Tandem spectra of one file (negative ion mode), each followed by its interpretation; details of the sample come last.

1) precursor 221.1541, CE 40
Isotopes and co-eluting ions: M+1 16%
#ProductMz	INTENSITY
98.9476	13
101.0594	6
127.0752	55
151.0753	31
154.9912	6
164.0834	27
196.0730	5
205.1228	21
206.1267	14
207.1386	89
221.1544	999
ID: [M-H]- of C14H22O2; best candidate, uncertain: 2,5-Di-tert-butylhydroquinone, CC(C)(C)c1cc(O)c(C(C)(C)C)cc1O. Class: Benzene and substituted derivatives. tR 44 s.
Annotated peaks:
  221.1544 precursor
  207.1386 C13H19O2-
  205.1228 C13H17O2-
  164.0834 C10H12O2-•
Structure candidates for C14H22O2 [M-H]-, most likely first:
  2,5-Di-tert-butylhydroquinone, CC(C)(C)c1cc(O)c(C(C)(C)C)cc1O (0.70)
  2,6-Di-tert-butylhydroquinone, CC(C)(C)c1cc(O)cc(C(C)(C)C)c1O (0.06)
  not listed (0.24)

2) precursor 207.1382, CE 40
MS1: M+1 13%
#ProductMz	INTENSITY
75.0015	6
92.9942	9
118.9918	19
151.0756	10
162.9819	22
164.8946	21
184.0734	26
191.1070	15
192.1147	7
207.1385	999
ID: Best ion formula, uncertain: C13H19O2-. tR 45 s.

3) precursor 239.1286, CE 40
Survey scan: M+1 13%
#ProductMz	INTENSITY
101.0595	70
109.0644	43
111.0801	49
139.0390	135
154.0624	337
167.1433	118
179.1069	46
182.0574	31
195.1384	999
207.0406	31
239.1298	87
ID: Likely formula C13H20O4 ([M-H]-, ion C13H19O4-). A better scan would help confirm this. tR 45 s.
Annotated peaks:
  239.1298 precursor
  195.1384 C12H19O2-
  179.1069 C11H15O2-
  167.1433 C11H19O-
  154.0624 C8H10O3-•
  139.0390 C7H7O3-

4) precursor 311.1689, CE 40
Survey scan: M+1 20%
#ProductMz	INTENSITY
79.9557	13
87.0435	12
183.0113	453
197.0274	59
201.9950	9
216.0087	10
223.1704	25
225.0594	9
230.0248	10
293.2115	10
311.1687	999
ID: Best ion formula, uncertain: C17H27O3S-. The call may need more than this one scan. tR 46 s.
Annotated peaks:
  311.1687 precursor
  223.1704 C14H23O2-
  197.0274 C9H9O3S-
  183.0113 C8H7O3S-
Structure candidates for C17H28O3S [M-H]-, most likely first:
  4-undecan-3-ylbenzenesulfonic acid, CCCCCCCCC(CC)c1ccc(S(=O)(=O)O)cc1 (0.05)
  4-undecylbenzenesulfonic acid, CCCCCCCCCCCc1ccc(S(=O)(=O)O)cc1 (0.05)
  C11-LAS, CCCCCCC(CCCC)c1ccc(S(=O)(=O)O)cc1 (0.03)
  4-undecan-6-ylbenzenesulfonic acid, CCCCCC(CCCCC)c1ccc(S(=O)(=O)O)cc1 (0.03)
  4-undecan-4-ylbenzenesulfonic acid, CCCCCCCC(CCC)c1ccc(S(=O)(=O)O)cc1 (in silico) (0.03)
  not listed (0.81)

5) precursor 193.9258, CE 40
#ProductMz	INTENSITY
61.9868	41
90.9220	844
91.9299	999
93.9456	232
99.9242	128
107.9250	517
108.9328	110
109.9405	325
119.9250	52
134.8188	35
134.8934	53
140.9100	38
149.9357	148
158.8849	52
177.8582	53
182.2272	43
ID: Likely inorganic or metal-containing ion. tR 51 s.

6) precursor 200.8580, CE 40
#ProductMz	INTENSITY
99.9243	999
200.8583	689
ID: Likely inorganic or metal-containing ion. tR 54 s.

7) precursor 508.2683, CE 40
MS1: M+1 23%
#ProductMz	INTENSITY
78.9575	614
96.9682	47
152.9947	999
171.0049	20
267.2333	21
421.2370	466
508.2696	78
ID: Likely the lipid LPS 17:1 (C23H44NO9P, [M-H]-). tR 54 s.

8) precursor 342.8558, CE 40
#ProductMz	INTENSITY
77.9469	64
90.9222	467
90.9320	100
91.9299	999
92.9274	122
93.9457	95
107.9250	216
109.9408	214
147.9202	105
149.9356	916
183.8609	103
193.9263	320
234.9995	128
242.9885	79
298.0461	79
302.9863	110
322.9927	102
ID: Likely inorganic or metal-containing ion. tR 60 s.

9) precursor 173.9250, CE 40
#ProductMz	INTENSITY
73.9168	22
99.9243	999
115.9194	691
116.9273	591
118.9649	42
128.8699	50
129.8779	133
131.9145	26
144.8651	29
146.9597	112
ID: Likely inorganic or metal-containing ion. tR 61 s.

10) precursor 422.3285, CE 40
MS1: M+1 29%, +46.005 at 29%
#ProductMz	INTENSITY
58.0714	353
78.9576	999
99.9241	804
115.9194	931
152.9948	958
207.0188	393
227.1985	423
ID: Best ion formula, uncertain: C25H44NO4-. A better scan would help confirm this. Much of the strong signal is not assigned to this ion. tR 62 s.

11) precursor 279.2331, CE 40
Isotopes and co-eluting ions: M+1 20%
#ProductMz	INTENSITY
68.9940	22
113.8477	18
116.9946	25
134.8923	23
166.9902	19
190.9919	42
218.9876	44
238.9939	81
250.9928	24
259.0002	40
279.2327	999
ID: Composition C18H31O2-; not identified further. A better scan would help confirm this. tR 65 s.

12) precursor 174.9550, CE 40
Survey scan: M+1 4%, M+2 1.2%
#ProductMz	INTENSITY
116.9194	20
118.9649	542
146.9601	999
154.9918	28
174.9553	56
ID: Likely inorganic or metal-containing ion. A better scan would help confirm this. tR 72 s.

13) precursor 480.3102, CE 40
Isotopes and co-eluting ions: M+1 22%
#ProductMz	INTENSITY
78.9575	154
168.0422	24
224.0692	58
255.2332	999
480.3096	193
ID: Likely formula C23H48NO7P ([M-H]-, ion C23H47NO7P-). Class: Glycerophospholipids. tR 73 s.
Annotated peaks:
  480.3096 precursor
  255.2332 C16H31O2-
  224.0692 C7H15NO5P-
Structure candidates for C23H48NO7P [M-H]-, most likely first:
  CCCCCCCCCCCCCCCC(=O)OCC(O)COP(=O)(O)OCCN(C)C (0.30)
  not listed (0.70)

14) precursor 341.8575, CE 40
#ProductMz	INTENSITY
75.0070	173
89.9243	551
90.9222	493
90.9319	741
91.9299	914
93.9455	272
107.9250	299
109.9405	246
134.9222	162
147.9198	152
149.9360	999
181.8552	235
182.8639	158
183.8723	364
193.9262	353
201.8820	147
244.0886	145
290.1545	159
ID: Likely inorganic or metal-containing ion. tR 74 s.

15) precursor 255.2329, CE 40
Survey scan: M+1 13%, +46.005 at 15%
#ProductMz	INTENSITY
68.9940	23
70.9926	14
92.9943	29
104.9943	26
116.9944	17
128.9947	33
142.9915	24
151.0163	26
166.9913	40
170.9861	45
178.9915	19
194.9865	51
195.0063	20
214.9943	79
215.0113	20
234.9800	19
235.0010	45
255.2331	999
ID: Composition C16H31O2-; not identified further. May be an in-source fragment. tR 76 s.

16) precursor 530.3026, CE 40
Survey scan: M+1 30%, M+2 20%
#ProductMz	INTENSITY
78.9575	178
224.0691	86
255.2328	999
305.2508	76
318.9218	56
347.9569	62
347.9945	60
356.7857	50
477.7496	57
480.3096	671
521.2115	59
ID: Tentative formulas, best first: C23H50NO8P2- 0.71. If C23H50NO8P2-: fragments: 255.2328 C16H31O2-, 224.0691 C7H15NO5P-. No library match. tR 76 s.

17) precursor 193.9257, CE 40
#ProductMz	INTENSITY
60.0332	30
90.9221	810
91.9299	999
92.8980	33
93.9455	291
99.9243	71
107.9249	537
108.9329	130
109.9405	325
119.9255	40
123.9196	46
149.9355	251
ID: Likely inorganic or metal-containing ion. tR 82 s.

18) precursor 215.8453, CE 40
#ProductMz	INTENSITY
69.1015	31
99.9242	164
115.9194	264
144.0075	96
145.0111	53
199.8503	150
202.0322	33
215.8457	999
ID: Likely inorganic or metal-containing ion. tR 83 s.

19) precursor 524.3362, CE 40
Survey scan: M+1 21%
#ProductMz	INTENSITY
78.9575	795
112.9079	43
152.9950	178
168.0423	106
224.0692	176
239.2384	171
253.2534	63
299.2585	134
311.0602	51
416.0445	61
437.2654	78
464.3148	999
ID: Likely formula C24H50NO6P ([M+HCOO]-, ion C25H51NO8P-). Class: Glycerophospholipids. tR 86 s.
Annotated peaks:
  464.3148 C23H47NO6P-
  299.2585 C18H35O3-
  253.2534 C17H33O-
  239.2384 C16H31O-
  224.0692 C7H15NO5P-
  168.0423 C4H11NO4P-
  152.9950 C3H6O5P-

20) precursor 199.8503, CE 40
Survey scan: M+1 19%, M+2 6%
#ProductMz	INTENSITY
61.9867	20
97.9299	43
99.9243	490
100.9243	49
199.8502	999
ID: Likely inorganic or metal-containing ion. tR 89 s.

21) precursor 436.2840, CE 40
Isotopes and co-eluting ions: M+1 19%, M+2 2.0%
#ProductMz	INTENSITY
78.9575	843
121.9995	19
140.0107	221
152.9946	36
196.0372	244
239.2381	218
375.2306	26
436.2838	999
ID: Composition C21H43NO6P-; not identified further. tR 90 s.

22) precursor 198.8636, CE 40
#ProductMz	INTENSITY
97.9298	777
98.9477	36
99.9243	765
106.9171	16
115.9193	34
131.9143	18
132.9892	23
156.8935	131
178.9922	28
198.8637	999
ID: Likely inorganic or metal-containing ion. tR 103 s.

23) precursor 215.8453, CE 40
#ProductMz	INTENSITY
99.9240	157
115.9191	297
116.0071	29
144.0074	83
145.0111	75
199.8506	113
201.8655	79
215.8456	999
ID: Likely inorganic or metal-containing ion. tR 104 s.

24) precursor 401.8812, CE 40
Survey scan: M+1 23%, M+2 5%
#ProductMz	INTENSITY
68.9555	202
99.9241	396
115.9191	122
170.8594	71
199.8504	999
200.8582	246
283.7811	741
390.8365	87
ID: Likely inorganic or metal-containing ion. tR 104 s.

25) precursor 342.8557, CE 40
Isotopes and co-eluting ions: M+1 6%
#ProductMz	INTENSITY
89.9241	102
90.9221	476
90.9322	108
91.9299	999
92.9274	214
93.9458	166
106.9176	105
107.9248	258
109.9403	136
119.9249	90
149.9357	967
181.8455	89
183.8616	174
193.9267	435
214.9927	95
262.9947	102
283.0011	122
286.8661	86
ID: Likely inorganic or metal-containing ion. tR 104 s.

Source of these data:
Organism or sample type: Mus musculus
Acquired on: Thermo Q Exactive Plus Orbitrap
Material: heart
Genotype: Fgf21 floxed control (wild type)
Treatment: transverse aortic constriction
Method: negative ion mode, reversed phase C18
Time: 2 weeks post-surgery
Sample: sample source: Heart
Dataset: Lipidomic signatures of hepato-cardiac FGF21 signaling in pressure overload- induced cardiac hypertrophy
